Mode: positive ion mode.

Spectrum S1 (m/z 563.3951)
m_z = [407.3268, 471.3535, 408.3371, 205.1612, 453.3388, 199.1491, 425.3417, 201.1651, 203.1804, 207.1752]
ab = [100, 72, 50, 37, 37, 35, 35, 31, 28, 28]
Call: Tentative composition C33H55O7+. Much of the strong signal is not assigned to this ion. Eluted at 4.5 min.

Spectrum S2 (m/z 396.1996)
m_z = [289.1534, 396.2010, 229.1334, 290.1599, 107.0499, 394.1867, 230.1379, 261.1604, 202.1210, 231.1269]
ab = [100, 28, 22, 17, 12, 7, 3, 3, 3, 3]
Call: Tentative composition C18H31NNaO7+. This ion alone may not settle the call. Eluted at 4.6 min.

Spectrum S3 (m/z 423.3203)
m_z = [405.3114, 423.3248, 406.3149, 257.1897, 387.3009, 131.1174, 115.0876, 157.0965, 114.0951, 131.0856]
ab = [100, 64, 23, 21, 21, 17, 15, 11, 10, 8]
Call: Ranked ion formulas (unconfirmed): C24H43N2O4+ 0.67. Top candidate: [M+H]+ of C24H42N2O4. If C24H43N2O4+: assigned ions: 405.3114 C24H41N2O3+, 387.3009 C24H39N2O2+, 157.0965 C7H13N2O2+, 131.1174 C6H15N2O+, 131.0856 C10H11+, 115.0876 C5H11N2O+. Eluted at 4.7 min.

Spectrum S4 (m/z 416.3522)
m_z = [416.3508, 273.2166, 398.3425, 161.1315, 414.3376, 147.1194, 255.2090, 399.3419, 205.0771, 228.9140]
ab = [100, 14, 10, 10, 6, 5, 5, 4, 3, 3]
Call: Composition C27H46NO2+; not identified further. Eluted at 4.8 min.

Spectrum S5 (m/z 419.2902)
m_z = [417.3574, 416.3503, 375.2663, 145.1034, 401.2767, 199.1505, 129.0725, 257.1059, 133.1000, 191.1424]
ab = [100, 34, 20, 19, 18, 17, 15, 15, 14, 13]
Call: Tentative composition C24H39N2O4+. Much of the strong signal is not assigned to this ion. Eluted at 4.9 min.

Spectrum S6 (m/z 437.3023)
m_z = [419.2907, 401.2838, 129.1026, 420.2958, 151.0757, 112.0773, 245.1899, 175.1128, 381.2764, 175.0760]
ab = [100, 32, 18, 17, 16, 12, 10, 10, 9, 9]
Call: Low-mass fragments fit 151.0757 C9H11O2+, 129.1026 C6H13N2O+. Eluted at 4.9 min.

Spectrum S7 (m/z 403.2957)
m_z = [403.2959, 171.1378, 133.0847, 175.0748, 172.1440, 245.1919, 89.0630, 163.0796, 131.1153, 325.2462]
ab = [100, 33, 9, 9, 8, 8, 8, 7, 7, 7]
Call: Tentative composition C24H39N2O3+. Eluted at 5.2 min.

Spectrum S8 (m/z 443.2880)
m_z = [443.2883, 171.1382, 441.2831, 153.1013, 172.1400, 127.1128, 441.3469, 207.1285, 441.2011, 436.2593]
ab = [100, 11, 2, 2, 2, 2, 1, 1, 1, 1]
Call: Low-mass fragments fit 171.1382 C10H19O2+. Eluted at 5.2 min.

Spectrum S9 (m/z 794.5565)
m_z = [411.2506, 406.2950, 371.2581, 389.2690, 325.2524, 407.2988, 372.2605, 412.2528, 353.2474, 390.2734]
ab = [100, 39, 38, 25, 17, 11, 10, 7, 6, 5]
ion = ["", "C24H40NO4+", "C24H35O3+", "C24H37O4+", "C23H33O+", "", "", "", "C24H33O2+", ""]
Call: Tentative composition C48H76NO8+. This ion alone may not settle the call. Confidence 0.84. Eluted at 5.3 min.

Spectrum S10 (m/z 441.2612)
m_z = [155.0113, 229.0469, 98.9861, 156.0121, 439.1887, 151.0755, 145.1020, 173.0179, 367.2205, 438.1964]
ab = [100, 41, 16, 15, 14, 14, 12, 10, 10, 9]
ion = ["C3H8O5P+", "C6H14O7P+", "", "", "", "C9H11O2+", "C11H13+", "", "", ""]
Call: Tentative composition C20H42O8P+. Confidence 0.58. Eluted at 5.3 min.
Chance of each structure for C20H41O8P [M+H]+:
- CCCCCCCCCCCCCC(=O)OCC(O)COP(=O)(O)OCC(C)O (31%)
- CCCCCCCCCCCCCCCC(=O)OC(COCO)COP(=O)(O)O (7%)
- not listed (62%)

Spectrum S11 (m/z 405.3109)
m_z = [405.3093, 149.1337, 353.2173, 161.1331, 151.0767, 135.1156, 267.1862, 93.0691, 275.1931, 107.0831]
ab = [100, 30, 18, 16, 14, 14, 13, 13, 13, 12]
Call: Tentative composition C24H41N2O3+. This ion alone may not settle the call. Eluted at 5.4 min.

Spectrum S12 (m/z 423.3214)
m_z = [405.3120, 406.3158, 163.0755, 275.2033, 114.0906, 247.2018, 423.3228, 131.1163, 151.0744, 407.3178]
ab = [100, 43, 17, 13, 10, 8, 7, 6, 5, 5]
ion = ["C24H41N2O3+", "", "C10H11O2+", "", "C6H12NO+", "C12H27N2O3+", "C24H43N2O4+ precursor", "", "", ""]
Call: Likely formula C24H42N2O4 ([M+H]+, ion C24H43N2O4+). Confidence 0.77. Eluted at 5.4 min.

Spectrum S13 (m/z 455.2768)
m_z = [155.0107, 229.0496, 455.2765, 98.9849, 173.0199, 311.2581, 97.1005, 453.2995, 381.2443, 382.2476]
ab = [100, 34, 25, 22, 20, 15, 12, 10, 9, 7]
ion = ["C3H8O5P+", "", "C21H44O8P+ precursor", "H4O4P+", "", "C19H35O3+", "C7H13+", "", "", ""]
Call: Tentative composition C21H44O8P+. Confidence 0.56. Eluted at 5.5 min.

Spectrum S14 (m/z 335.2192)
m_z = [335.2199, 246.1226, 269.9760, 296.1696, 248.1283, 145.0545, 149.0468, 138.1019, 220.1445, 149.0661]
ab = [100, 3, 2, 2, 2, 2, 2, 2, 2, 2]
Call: Tentative composition C18H32NaO4+. This ion alone may not settle the call. Eluted at 5.5 min.

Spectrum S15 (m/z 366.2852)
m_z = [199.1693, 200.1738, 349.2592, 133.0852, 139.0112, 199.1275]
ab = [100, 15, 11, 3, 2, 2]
ion = ["C12H23O2+", "", "C18H37O6+", "", "", ""]
Call: Tentative composition C18H40NO6+. This ion alone may not settle the call. Confidence 0.58. Eluted at 5.7 min.

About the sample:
Source: Homo sapiens
Instrument: maXis impact HD
Method: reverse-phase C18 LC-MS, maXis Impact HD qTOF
Extract: 90% ethanol-water
Material: stool (fecal swab)
Study: American Gut Phase 1 - Metabolomics
